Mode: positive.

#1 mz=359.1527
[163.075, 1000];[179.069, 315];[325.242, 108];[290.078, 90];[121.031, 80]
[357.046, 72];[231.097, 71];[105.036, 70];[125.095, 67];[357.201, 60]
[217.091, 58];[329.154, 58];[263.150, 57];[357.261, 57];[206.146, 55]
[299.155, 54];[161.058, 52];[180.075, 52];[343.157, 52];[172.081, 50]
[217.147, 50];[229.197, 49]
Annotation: Formula candidates: C18H23N4O2S+ 0.19. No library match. Elutes at 5.3 min.

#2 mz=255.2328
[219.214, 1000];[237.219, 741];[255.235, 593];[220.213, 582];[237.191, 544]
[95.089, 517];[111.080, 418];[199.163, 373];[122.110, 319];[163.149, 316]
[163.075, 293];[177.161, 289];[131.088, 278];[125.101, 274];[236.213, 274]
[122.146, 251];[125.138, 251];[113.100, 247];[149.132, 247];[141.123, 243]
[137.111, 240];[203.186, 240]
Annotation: Tentative composition C16H31O2+. Some main peaks are unassigned, so the spectrum may be mixed. Elutes at 5.7 min.

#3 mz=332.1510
[149.059, 1000] <C9H9O2+>;[173.117, 239] <C9H17O3+>;[277.215, 201];[173.094, 135];[174.105, 118]
[139.105, 109];[150.066, 106];[247.079, 91];[105.045, 85];[229.080, 82]
[279.240, 81];[95.087, 72] <C7H11+>;[294.235, 71];[106.042, 69];[297.246, 69]
[295.239, 67];[149.033, 66];[278.225, 65];[213.145, 64];[263.164, 64]
[235.119, 63];[175.120, 62]
Annotation: Composition C18H22NO5+; not identified further. This scan alone may not settle the call. Confidence 0.94. Elutes at 5.3 min.

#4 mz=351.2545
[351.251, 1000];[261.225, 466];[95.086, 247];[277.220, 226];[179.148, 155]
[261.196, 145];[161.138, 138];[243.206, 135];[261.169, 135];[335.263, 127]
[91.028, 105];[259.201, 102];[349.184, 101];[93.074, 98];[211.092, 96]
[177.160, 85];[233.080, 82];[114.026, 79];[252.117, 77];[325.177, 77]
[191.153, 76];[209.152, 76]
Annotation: Tentative composition C21H35O4+. This scan alone may not settle the call. Some main peaks are unassigned, so the spectrum may be mixed. Elutes at 5.6 min.

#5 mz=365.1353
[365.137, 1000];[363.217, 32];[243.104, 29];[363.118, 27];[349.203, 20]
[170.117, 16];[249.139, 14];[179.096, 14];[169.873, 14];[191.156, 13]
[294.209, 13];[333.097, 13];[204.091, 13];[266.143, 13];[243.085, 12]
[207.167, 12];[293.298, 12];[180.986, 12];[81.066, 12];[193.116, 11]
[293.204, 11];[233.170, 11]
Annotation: Composition C20H22NaO5+; not identified further. Another ion of the same compound would help confirm this. Elutes at 5.3 min.

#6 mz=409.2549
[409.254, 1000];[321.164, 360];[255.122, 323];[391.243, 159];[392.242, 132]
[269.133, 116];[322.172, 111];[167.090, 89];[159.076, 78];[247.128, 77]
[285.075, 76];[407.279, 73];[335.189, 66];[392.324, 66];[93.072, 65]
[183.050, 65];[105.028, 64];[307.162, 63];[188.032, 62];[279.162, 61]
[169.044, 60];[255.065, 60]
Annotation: Precursor loses H2O to 391.243. No formula scored well. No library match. Elutes at 5.7 min.

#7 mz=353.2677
[261.221, 1000] <C18H29O+>;[353.268, 681] <C21H37O4+ precursor>;[243.209, 185] <C18H27+>;[335.257, 136] <C21H35O3+>;[262.222, 117]
[163.148, 65] <C12H19+>;[173.131, 58] <C13H17+>;[351.218, 57];[93.072, 55];[95.084, 54] <C7H11+>
[279.229, 54] <C18H31O2+>;[187.150, 53] <C14H19+>;[123.117, 49] <C9H15+>;[135.119, 48];[233.225, 43] <C17H29+>
[137.133, 41] <C10H17+>;[177.164, 41] <C13H21+>;[149.134, 40];[337.222, 40];[113.095, 37]
[107.084, 35];[109.105, 35]
Annotation: Tentatively the lipid MG 18:3 (C21H36O4, [M+H]+). Confidence 0.51. Elutes at 5.5 min.

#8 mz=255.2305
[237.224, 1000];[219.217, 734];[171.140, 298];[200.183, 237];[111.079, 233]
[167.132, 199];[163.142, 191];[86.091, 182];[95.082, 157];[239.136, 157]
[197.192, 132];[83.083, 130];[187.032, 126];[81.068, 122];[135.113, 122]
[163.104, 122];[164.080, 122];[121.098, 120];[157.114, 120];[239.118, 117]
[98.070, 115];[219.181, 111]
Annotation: Tentative composition C16H31O2+. Some main peaks are unassigned, so the spectrum may be mixed. Elutes at 5.8 min.

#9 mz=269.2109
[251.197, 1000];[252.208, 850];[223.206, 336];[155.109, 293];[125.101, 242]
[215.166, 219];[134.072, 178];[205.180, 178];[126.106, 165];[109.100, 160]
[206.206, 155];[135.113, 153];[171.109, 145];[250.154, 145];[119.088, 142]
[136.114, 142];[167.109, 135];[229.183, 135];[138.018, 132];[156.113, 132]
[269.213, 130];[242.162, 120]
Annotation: Tentative composition C16H29O3+. Elutes at 5.7 min.

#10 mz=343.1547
[163.075, 1000] <C10H11O2+>;[105.031, 242];[164.078, 178];[327.214, 145];[327.263, 125]
[109.106, 122];[341.256, 91];[281.195, 75];[125.093, 74];[150.057, 74]
[264.978, 62];[308.259, 59];[341.112, 59];[111.141, 57];[229.061, 53]
[341.146, 52];[245.228, 51];[343.151, 51] <C20H23O5+ precursor>;[149.067, 50];[188.109, 50]
[95.086, 48] <C7H11+>;[133.097, 48]
Annotation: Likely Di(propylene glycol) dibenzoate, CC(COCC(C)OC(=O)c1ccccc1)OC(=O)c1ccccc1 or a close isomer (C20H22O5, [M+H]+). Confidence 0.75. Elutes at 5.5 min.
Ranked candidates for C20H22O5 [M+H]+: Di(propylene glycol) dibenzoate, CC(COCC(C)OC(=O)c1ccccc1)OC(=O)c1ccccc1, p=43%; 2-(2-benzoyloxypropoxy)propyl benzoate, CC(COC(=O)c1ccccc1)OCC(C)OC(=O)c1ccccc1, p=6%; 3-(3-benzoyloxypropoxy)propyl benzoate, O=C(OCCCOCCCOC(=O)c1ccccc1)c1ccccc1, p=4%; something else, p=47%

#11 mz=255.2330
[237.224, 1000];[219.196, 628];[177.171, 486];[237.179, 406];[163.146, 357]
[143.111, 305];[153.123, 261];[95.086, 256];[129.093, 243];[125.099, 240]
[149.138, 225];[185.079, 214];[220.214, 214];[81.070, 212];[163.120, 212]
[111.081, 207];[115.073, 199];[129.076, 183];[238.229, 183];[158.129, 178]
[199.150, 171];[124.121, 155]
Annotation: Tentative composition C16H31O2+. Some main peaks are unassigned, so the spectrum may be mixed. Elutes at 5.7 min.

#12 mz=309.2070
[193.122, 1000] <C12H17O2+>;[293.207, 447];[291.193, 381] <C18H27O3+>;[194.124, 126];[307.199, 124]
[191.148, 106];[275.204, 101];[125.095, 93] <C8H13O+>;[257.184, 81];[247.193, 65]
[153.097, 63];[138.050, 55];[207.140, 55] <C13H19O2+>;[177.117, 53];[99.079, 48] <C6H11O+>
[107.087, 48] <C8H11+>;[293.153, 46];[93.023, 42];[151.122, 41];[135.079, 40]
[229.183, 40];[190.109, 39]
Annotation: Tentatively the lipid FA 18:4;O2 (C18H28O4, [M+H]+). Confidence 0.63. Elutes at 5.8 min.

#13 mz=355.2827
[263.237, 1000] <C18H31O+>;[245.228, 647] <C18H29+>;[337.273, 518] <C21H37O3+>;[353.269, 440];[233.081, 437]
[261.222, 373] <C18H29O+>;[355.284, 276] <C21H39O4+ precursor>;[109.095, 250];[95.088, 235];[262.227, 190]
[123.118, 155] <C9H15+>;[353.103, 154];[107.088, 146];[264.244, 144];[246.225, 143]
[234.080, 140];[243.217, 134];[193.156, 124] <C13H21O+>;[155.142, 110] <C10H19O+>;[263.187, 104]
[121.095, 93];[189.173, 92]
Annotation: Probably MG 18:2, C21H38O4, as [M+H]+. Confidence 0.88. Elutes at 5.6 min.

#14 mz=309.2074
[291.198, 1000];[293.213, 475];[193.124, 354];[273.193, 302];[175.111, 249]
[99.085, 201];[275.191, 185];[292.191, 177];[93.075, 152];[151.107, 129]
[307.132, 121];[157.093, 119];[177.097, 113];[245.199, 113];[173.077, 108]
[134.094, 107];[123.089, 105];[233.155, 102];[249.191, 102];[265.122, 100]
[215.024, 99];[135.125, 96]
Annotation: Tentative composition C18H29O4+. This scan alone may not settle the call. Elutes at 5.3 min.

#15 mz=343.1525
[163.076, 1000] <C10H11O2+>;[325.232, 339];[164.076, 165];[163.046, 133];[183.106, 127]
[105.034, 122] <C7H5O+>;[251.203, 100];[187.097, 76] <C9H15O4+>;[201.119, 72];[326.224, 61]
[229.139, 56];[305.042, 48];[97.102, 46] <C7H13+>;[326.250, 46];[341.191, 42]
[243.162, 41];[121.080, 40];[117.071, 39];[153.128, 36];[109.101, 35]
[209.130, 35];[321.196, 35]
Annotation: [M+H]+ of C20H22O5; best candidate, uncertain: Di(propylene glycol) dibenzoate, CC(COCC(C)OC(=O)c1ccccc1)OC(=O)c1ccccc1. Confidence 0.60. Elutes at 5.3 min.
Ranked candidates for C20H22O5 [M+H]+: Di(propylene glycol) dibenzoate, CC(COCC(C)OC(=O)c1ccccc1)OC(=O)c1ccccc1, p=60%; 2-(2-benzoyloxypropoxy)propyl benzoate, CC(COC(=O)c1ccccc1)OCC(C)OC(=O)c1ccccc1, p=4%; something else, p=36%

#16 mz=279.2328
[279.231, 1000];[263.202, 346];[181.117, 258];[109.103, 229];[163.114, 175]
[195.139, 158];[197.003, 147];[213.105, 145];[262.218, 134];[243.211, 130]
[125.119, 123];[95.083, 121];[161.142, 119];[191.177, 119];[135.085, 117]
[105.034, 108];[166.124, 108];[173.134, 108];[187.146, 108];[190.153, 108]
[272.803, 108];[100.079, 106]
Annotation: Composition C18H31O2+; not identified further. This scan alone may not settle the call. Elutes at 5.8 min.

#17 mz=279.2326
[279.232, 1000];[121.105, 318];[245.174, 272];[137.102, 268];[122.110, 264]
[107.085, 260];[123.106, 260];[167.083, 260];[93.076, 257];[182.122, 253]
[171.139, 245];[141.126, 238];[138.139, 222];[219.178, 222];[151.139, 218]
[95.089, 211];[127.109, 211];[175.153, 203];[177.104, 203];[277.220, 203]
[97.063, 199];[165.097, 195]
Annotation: Tentative composition C18H31O2+. This scan alone may not settle the call. Some main peaks are unassigned, so the spectrum may be mixed. Elutes at 5.7 min.

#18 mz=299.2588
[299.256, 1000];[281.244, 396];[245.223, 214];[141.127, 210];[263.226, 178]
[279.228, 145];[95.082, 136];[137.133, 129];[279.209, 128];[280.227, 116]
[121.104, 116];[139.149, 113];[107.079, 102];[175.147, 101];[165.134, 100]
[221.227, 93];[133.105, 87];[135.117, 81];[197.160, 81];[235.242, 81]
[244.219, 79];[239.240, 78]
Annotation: Tentative composition C18H35O3+. This scan alone may not settle the call. Elutes at 5.6 min.

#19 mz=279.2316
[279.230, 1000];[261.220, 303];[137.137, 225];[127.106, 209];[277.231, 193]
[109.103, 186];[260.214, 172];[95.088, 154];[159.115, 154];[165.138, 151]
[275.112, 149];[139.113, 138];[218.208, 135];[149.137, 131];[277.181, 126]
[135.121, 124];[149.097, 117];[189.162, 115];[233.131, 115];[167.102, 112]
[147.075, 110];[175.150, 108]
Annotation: Composition C18H31O2+; not identified further. Elutes at 5.7 min.

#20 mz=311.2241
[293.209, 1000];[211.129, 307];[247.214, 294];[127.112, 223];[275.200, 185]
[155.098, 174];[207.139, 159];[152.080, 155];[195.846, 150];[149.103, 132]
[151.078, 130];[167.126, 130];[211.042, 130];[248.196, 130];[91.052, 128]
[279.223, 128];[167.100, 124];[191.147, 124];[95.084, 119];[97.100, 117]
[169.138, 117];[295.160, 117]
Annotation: Tentative composition C18H31O4+. This scan alone may not settle the call. Elutes at 5.5 min.

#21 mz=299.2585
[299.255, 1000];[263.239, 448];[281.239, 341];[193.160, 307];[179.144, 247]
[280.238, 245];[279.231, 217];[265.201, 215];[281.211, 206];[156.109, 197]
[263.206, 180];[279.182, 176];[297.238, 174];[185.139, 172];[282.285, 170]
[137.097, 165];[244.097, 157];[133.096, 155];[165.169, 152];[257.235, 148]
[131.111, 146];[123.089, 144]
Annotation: Tentative composition C18H35O3+. Some main peaks are unassigned, so the spectrum may be mixed. Elutes at 5.6 min.

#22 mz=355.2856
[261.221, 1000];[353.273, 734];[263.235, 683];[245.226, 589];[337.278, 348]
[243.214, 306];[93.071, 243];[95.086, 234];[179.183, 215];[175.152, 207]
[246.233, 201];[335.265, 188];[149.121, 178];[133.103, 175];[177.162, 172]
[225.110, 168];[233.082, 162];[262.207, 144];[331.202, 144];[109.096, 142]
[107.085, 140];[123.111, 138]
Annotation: Tentatively the lipid MG 18:2 (C21H38O4, [M+H]+). Elutes at 5.6 min.

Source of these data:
Source given for the study: environmental samples
Instrument: maXis
Material: soil swab near human cadaver
Treatment: cadaver decomposition
Setting: temperate forest facility
Method: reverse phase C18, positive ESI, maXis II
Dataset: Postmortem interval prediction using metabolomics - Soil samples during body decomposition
